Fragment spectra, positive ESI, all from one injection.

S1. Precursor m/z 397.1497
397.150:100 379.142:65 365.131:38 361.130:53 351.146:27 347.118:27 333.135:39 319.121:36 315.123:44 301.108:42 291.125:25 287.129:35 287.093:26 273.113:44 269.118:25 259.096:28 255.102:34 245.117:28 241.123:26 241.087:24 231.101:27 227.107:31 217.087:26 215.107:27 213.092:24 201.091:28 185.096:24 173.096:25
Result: Ion C19H25O9+, likely [M+H]+ of C19H24O9; structure open. RT = 4.3 min

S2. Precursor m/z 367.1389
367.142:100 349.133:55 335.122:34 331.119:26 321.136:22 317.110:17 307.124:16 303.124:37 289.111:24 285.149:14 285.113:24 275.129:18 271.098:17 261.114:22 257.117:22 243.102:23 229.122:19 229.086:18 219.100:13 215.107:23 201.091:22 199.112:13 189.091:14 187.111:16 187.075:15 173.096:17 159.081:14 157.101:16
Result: Mass differences fit CH2O2 + H2O to 303.124, C6H12O6 to 187.075. By mass alone: 157.101 C12H13+. RT = 4.3 min

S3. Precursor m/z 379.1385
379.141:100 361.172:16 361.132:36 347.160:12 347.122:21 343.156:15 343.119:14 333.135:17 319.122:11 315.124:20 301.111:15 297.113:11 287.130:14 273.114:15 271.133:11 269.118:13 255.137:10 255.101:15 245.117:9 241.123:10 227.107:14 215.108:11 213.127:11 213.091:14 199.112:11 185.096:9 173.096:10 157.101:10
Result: Ion formula C19H23O8+; adduct and structure open. RT = 4.4 min

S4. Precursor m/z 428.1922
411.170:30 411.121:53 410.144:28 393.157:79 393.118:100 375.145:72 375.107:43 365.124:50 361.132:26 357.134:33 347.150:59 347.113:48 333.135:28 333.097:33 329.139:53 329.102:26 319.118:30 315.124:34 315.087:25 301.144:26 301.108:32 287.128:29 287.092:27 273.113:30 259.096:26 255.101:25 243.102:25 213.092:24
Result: Ion C20H30NO9+, likely [M+NH4]+ of C20H26O9; structure open. RT = 4.3 min

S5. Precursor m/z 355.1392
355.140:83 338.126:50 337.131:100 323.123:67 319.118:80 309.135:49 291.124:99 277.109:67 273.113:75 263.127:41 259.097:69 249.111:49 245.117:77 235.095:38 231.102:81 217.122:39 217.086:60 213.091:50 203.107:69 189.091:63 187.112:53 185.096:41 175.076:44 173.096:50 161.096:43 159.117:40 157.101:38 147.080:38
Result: Ion C17H23O8+, likely [M+H]+ of C17H22O8; structure open. RT = 4.4 min

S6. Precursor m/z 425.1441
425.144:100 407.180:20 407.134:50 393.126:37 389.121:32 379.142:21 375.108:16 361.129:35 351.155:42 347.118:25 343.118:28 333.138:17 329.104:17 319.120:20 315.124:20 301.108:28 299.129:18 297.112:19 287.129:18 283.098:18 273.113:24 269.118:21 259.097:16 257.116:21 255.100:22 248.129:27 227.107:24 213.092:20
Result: Ion C20H25O10+, likely [M+H]+ of C20H24O10; structure open. RT = 4.1 min

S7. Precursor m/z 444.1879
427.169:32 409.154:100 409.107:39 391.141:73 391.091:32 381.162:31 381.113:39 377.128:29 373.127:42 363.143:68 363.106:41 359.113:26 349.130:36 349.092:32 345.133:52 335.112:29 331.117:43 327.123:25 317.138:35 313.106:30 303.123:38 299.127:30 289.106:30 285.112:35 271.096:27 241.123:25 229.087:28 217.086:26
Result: Ion formula C20H30NO10+; adduct and structure open. RT = 4.3 min

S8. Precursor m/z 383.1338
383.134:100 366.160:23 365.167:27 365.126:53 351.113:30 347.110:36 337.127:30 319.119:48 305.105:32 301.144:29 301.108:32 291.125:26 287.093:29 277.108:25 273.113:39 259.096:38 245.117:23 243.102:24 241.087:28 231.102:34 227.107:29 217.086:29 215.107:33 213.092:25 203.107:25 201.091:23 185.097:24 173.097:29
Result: Ion C18H23O9+, likely [M+H]+ of C18H22O9; structure open. RT = 4.2 min

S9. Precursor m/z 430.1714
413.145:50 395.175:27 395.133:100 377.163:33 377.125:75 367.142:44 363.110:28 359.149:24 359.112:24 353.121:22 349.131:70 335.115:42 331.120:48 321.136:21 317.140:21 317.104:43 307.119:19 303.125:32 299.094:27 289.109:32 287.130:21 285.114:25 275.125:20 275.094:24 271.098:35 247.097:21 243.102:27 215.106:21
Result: Ion formula C19H28NO10+; adduct and structure open. A better scan would help confirm this. RT = 4.3 min

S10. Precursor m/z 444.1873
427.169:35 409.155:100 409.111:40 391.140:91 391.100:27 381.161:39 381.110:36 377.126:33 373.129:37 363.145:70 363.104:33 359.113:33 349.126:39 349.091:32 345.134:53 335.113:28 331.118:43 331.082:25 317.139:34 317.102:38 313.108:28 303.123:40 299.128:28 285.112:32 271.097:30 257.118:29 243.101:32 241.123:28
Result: Ion C20H30NO10+, likely [M+NH4]+ of C20H26O10; structure open. RT = 4.4 min

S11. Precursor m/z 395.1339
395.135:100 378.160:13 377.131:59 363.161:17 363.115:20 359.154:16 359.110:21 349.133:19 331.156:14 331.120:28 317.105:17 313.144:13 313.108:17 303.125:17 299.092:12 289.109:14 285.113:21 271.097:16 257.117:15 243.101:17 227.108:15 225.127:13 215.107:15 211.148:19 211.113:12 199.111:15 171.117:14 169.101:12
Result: Ion C19H23O9+, likely [M+H]+ of C19H22O9; structure open. RT = 4.1 min

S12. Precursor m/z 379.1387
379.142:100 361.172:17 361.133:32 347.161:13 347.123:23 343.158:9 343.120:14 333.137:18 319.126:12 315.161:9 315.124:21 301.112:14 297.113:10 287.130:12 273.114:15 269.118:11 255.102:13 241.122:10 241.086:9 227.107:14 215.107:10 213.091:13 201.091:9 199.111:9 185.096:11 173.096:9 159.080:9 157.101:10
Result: By mass alone: 157.101 C12H13+. RT = 4.3 min

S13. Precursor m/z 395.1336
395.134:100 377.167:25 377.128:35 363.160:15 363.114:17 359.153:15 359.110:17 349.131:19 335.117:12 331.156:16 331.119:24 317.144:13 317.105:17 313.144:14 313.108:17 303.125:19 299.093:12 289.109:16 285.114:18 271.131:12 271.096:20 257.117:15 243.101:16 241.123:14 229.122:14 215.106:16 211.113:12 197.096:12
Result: Ion formula C19H23O9+; adduct and structure open. A better scan would help confirm this. RT = 4.2 min

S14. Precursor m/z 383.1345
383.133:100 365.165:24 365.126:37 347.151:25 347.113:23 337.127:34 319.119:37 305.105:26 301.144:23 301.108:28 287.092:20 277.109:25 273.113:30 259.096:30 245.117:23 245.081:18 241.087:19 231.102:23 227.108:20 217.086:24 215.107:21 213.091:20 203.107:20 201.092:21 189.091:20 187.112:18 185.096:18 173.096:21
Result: Ion C18H23O9+, likely [M+H]+ of C18H22O9; structure open. RT = 4.3 min

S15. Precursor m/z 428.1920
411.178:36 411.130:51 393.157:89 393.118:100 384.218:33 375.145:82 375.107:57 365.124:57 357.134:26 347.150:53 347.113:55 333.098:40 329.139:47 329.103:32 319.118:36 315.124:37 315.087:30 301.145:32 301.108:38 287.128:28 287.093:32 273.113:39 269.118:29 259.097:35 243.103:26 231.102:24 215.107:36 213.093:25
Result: Ion C20H30NO9+, likely [M+NH4]+ of C20H26O9; structure open. RT = 4.2 min

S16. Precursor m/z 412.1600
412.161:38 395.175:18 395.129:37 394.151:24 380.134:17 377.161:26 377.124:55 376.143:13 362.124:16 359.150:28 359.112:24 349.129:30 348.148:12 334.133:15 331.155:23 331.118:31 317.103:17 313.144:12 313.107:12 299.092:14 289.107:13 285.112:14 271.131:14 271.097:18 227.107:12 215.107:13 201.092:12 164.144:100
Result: Ion formula probably C19H26NO9+. This ion alone may not settle the call. RT = 4.2 min

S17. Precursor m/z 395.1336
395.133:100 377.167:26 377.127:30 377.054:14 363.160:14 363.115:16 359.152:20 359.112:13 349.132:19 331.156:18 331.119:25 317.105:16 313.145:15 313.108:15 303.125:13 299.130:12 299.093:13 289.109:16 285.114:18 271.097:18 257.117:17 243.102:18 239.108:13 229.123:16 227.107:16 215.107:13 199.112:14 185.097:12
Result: Ion C19H23O9+, likely [M+H]+ of C19H22O9; structure open. RT = 4.3 min

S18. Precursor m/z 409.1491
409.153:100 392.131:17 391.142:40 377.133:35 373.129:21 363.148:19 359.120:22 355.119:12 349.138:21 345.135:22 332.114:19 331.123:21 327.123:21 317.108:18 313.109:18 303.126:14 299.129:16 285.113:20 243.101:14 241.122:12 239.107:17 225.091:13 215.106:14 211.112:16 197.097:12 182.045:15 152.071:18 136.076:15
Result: Mass differences fit 2 H2O to 373.129, 3 H2O to 355.119. By mass alone: 152.071 C8H10NO2+, 136.076 C8H10NO+. Commonly read as 136.076 (tyrosine immonium), though other structures fit. RT = 4.2 min

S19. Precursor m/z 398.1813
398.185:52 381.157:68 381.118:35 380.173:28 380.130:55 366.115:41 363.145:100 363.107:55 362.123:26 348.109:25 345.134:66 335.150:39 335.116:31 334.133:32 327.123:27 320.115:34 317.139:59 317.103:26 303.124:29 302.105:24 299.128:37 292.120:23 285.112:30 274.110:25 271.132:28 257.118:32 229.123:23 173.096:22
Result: Mass differences fit H2O + NH3 to 363.145. RT = 4.3 min

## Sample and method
Source given for the study: environmental samples
Acquired on: Q Exactive
Study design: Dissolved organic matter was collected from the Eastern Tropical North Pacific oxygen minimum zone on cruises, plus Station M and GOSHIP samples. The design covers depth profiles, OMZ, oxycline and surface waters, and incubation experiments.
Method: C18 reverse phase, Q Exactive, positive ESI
Extract: solid phase extraction (PPL), methanol
Material: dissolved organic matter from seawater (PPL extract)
Dataset: Lab ETNP 2017 and 2018
Tags: DOM, marine metabolomes
Repository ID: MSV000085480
